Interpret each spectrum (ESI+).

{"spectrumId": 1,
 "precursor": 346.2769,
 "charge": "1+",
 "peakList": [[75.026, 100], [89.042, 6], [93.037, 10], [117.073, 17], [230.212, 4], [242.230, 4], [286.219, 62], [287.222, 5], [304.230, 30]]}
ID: Precursor loses C3H6 to 304.230. Formula candidates: C19H40NO2S+, score 0.26. It comes off at 3.6 min.

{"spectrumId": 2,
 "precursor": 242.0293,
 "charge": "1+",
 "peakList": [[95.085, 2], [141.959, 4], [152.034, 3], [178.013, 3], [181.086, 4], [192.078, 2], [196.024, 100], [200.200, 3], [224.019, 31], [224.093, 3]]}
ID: C9H8NO7+; most likely C9H7NO7 as [M+H]+. No structure assigned. Confidence 0.84. It comes off at 3.6 min.
Fragment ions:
224.019 C9H6NO6+ (H2O lost)
196.024 C8H6NO5+ (CH2O2 lost)

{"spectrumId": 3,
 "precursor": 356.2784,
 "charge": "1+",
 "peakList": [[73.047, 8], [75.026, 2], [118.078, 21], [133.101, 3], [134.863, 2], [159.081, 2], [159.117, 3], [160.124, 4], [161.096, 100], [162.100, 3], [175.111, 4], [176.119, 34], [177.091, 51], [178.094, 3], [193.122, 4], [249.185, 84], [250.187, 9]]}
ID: [M+NH4]+ of C20H34O4; best candidate, uncertain: 1,4-bis(2-tert-butylperoxypropan-2-yl)benzene, CC(C)(C)OOC(C)(C)c1ccc(C(C)(C)OOC(C)(C)C)cc1. Confidence 0.57. It comes off at 3.7 min.
Fragment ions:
177.091 C11H13O2+
176.119 C12H16O+•
161.096 C11H13O+
118.078 C9H10+•
Candidates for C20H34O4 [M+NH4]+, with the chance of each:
0.57 1,4-bis(2-tert-butylperoxypropan-2-yl)benzene, CC(C)(C)OOC(C)(C)c1ccc(C(C)(C)OOC(C)(C)C)cc1
0.43 other

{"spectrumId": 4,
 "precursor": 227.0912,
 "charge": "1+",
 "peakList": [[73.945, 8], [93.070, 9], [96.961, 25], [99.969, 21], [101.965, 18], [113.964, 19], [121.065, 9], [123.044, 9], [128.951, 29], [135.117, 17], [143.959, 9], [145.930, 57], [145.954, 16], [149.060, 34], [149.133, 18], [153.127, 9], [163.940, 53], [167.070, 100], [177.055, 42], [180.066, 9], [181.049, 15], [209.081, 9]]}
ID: C11H15O5+; most likely C11H14O5 as [M+H]+. No structure assigned. Some main peaks are unassigned, so the spectrum may be mixed. It comes off at 3.6 min.

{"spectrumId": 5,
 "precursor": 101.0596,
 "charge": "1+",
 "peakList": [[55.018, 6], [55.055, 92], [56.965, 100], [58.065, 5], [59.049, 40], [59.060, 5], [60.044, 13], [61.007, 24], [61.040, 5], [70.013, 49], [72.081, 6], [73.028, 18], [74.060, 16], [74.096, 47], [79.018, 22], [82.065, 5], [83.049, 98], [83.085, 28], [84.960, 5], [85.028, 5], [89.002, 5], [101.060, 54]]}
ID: Ion formula C5H9O2+; adduct and structure open. May be an in-source fragment. It comes off at 3.6 min.

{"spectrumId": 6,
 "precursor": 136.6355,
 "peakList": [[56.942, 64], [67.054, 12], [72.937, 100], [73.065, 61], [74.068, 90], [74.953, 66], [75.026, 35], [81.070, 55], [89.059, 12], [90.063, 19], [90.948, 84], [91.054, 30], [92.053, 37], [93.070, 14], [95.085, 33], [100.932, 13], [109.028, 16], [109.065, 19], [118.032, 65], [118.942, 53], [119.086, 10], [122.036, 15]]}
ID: Unknown. It comes off at 3.8 min.

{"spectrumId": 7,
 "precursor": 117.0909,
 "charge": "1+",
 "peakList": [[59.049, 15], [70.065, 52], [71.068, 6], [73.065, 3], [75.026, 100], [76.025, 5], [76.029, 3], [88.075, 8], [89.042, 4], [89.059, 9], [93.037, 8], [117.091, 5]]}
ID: Small ions: 89.059 C4H9O2+, 88.075 C4H10NO+, 70.065 C4H8N+, 59.049 C3H7O+. It comes off at 3.8 min.

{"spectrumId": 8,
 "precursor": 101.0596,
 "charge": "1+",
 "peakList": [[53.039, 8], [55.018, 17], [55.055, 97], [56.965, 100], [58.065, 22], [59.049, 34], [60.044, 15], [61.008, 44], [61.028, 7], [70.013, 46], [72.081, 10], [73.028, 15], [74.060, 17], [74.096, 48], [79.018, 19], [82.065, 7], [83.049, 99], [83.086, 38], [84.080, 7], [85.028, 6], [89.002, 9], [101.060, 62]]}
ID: Ion formula C5H9O2+; adduct and structure open. May be an in-source fragment. It comes off at 3.8 min.

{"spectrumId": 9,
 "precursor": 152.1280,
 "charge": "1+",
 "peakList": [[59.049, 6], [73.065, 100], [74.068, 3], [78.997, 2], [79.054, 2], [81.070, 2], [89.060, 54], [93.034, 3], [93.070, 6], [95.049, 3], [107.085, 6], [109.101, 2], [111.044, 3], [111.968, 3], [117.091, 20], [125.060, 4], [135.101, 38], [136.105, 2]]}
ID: [M+NH4]+ of C6H14O3; best candidate, uncertain: 2-(2-Ethoxyethoxy)ethanol, CCOCCOCCO. Likely class: Organooxygen compounds. Confidence 0.54. It comes off at 3.7 min.
Fragment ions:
135.101 C6H15O3+ (NH3 lost)
117.091 C6H13O2+ (H2O + NH3 lost)
89.060 C4H9O2+ (C2H9NO lost)
73.065 C4H9O+ (C2H9NO2 lost)
59.049 C3H7O+ (C3H11NO2 lost)
Candidates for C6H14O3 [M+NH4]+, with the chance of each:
0.54 2-(2-Ethoxyethoxy)ethanol, CCOCCOCCO
0.46 other

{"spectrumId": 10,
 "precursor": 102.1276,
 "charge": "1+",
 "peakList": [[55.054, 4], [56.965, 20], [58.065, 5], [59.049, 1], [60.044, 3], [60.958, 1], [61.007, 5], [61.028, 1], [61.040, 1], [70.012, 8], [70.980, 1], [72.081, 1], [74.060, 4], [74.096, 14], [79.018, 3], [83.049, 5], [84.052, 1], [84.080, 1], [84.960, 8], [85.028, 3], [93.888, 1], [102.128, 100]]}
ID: Ion formula C6H16N+; adduct and structure open. It comes off at 3.7 min.

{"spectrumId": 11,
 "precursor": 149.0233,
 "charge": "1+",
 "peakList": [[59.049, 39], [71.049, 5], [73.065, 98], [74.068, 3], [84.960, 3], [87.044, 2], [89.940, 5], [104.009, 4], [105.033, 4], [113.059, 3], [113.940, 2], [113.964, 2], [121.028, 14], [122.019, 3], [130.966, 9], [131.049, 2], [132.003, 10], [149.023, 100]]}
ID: Best ion formula, uncertain: C8H5O3+. May be an in-source fragment. Some main peaks are unassigned, so the spectrum may be mixed. It comes off at 3.7 min.

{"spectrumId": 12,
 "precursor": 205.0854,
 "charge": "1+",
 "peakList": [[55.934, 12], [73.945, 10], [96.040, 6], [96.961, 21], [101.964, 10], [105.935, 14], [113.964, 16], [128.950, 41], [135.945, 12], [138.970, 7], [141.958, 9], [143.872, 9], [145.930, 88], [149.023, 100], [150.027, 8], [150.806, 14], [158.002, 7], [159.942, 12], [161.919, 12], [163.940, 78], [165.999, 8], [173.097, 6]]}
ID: Best ion formula, uncertain: C12H13O3+. May be an in-source fragment. Some main peaks are unassigned, so the spectrum may be mixed. It comes off at 3.8 min.

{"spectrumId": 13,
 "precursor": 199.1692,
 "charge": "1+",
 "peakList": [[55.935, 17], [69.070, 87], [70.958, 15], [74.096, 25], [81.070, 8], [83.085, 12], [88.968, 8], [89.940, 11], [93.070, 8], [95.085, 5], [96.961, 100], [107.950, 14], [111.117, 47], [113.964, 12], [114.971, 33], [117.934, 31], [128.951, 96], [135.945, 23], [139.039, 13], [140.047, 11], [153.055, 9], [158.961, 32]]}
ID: C12H23O2+; most likely C12H22O2 as [M+H]+. No structure assigned. Some main peaks are unassigned, so the spectrum may be mixed. It comes off at 3.6 min.

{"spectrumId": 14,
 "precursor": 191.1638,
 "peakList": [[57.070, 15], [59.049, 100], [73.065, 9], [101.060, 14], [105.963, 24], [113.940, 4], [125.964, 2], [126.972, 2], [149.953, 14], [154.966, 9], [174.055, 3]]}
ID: C10H23O3+; most likely C10H22O3 as [M+H]+. No structure assigned. Likely class: Organooxygen compounds. Confidence 0.81. It comes off at 3.8 min.
Fragment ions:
101.060 C5H9O2+ (C5H14O lost)
73.065 C4H9O+
59.049 C3H7O+
57.070 C4H9+
Candidates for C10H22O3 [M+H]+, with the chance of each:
0.18 1-(1-butoxypropan-2-yloxy)propan-2-ol, CCCCOCC(C)OCC(C)O
0.05 2-(2-butoxypropoxy)propan-1-ol, CCCCOC(C)COC(C)CO
0.77 other

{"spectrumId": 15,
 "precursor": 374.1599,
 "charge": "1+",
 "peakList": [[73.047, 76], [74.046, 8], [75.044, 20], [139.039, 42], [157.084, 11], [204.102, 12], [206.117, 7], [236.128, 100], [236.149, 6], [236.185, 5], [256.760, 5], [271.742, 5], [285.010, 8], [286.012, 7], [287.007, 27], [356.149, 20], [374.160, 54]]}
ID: C20H24NO6+; most likely C20H23NO6 as [M+H]+. No structure assigned. Confidence 0.72. It comes off at 3.8 min.
Fragment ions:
374.160 C20H24NO6+ (precursor)
356.149 C20H22NO5+ (H2O lost)
236.128 C13H18NO3+
206.117 C12H16NO2+
204.102 C12H14NO2+
139.039 C7H7O3+
75.044 C3H7O2+

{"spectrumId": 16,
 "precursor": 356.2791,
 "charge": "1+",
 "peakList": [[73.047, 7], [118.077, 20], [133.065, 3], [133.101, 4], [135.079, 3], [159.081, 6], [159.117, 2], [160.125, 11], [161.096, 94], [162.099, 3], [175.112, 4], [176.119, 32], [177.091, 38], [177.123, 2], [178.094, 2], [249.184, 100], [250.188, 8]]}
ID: Best ion formula, uncertain: C20H38NO4+. Confidence 0.78. It comes off at 3.8 min.
Fragment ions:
177.091 C11H13O2+
176.119 C12H16O+•
161.096 C11H13O+
160.125 C12H16+•
159.081 C11H11O+
118.077 C9H10+•

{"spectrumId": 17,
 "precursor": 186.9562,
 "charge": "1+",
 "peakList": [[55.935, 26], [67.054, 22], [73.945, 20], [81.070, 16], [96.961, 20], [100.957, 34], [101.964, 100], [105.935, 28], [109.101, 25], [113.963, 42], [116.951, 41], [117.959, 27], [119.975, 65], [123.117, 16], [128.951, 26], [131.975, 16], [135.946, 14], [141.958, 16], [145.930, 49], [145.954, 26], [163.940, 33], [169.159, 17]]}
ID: Likely inorganic or metal-containing ion. Confidence 0.80. It comes off at 3.7 min.

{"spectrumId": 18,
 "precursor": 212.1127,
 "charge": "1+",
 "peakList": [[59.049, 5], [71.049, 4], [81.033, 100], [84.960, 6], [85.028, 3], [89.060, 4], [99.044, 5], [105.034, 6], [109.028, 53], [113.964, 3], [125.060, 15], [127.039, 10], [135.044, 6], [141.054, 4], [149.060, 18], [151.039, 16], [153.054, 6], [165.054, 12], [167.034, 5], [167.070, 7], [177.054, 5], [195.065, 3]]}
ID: [M+NH4]+ of C7H14O6; probably Quebrachitol, COC1C(O)C(O)C(O)C(O)C1O or a near isomer. Confidence 0.74. It comes off at 3.7 min.
Fragment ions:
127.039 C6H7O3+ (CH11NO3 lost)
109.028 C6H5O2+
105.034 C7H5O+
99.044 C5H7O2+
81.033 C5H5O+
71.049 C4H7O+
59.049 C3H7O+
Candidates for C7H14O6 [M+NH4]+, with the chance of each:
0.37 Quebrachitol, COC1C(O)C(O)C(O)C(O)C1O
0.06 5-(hydroperoxymethyl)cyclohexane-1,2,3,5-tetrol, OOCC1(O)CC(O)C(O)C(O)C1
0.57 other

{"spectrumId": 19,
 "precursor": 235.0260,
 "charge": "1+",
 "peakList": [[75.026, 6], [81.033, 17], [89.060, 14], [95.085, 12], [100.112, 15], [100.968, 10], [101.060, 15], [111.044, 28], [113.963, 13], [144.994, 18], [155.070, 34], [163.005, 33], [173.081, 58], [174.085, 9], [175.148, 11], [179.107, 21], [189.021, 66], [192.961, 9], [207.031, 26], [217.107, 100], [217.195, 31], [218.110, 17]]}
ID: Precursor loses CO to 207.031, CH2O2 to 189.021, SO3 to 155.070. Small ions: 155.070 C8H11O3+, 111.044 C6H7O2+, 101.060 C5H9O2+, 95.085 C7H11+, 89.060 C4H9O2+, 81.033 C5H5O+. It comes off at 3.7 min.

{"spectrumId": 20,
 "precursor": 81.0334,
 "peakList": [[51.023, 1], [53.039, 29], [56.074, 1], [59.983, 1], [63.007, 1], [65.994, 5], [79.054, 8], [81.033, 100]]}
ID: Best ion formula, uncertain: C5H5O+. A better scan would help confirm this. Confidence 0.81. It comes off at 3.8 min.
Fragment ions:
81.033 C5H5O+ (precursor)
53.039 C4H5+ (CO lost)
51.023 C4H3+ (CH2O lost)
Candidates, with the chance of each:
0.10 cyclopent-2-yn-1-one, O=C1C#CCC1 as [M+H]+
0.03 Furfuryl alcohol, OCc1ccco1 as [M+H-H2O]+
0.87 other

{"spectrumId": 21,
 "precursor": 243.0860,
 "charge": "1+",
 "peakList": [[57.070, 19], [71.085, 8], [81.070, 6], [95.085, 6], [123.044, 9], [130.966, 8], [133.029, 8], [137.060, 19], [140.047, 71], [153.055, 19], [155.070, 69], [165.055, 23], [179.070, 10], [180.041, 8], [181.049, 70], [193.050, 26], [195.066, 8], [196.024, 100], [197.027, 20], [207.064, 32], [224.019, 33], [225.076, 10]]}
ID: C11H15O6+; most likely C11H14O6 as [M+H]+. No structure assigned. Confidence 0.92. It comes off at 3.8 min.
Fragment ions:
225.076 C11H13O5+ (H2O lost)
207.064 C11H11O4+ (2 H2O lost)
195.066 C10H11O4+ (CH4O2 lost)
193.050 C10H9O4+ (CH6O2 lost)
181.049 C9H9O4+ (C2H6O2 lost)
179.070 C10H11O3+ (CH2O2 + H2O lost)
165.055 C9H9O3+ (C2H6O3 lost)
155.070 C8H11O3+ (C3H4O3 lost)
153.055 C8H9O3+ (C3H6O3 lost)
140.047 C7H8O3+•
137.060 C8H9O2+
133.029 C8H5O2+
123.044 C7H7O2+
95.085 C7H11+
81.070 C6H9+
71.085 C5H11+
57.070 C4H9+
Candidates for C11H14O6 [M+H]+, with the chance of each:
0.48 2,3-dihydroxy-1-(4-hydroxy-3,5-dimethoxyphenyl)propan-1-one, COc1cc(C(=O)C(O)CO)cc(OC)c1O
0.04 methyl 2-hydroxy-2-(4-hydroxy-3,5-dimethoxyphenyl)acetate, COC(=O)C(O)c1cc(OC)c(O)c(OC)c1
0.48 other

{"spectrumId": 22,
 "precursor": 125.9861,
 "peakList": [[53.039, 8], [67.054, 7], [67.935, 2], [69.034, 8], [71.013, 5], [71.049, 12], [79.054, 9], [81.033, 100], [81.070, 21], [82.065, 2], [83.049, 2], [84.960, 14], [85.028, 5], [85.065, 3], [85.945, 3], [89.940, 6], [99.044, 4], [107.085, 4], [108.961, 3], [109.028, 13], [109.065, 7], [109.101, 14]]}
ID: Unknown. It comes off at 3.8 min.

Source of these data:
The study covers: Aspergillaceae sp., Meruliaceae sp.
Mass spectrometer: Q Exactive Plus
Material: unwetted wood shavings
Extract: 50/50 methanol/water
Study: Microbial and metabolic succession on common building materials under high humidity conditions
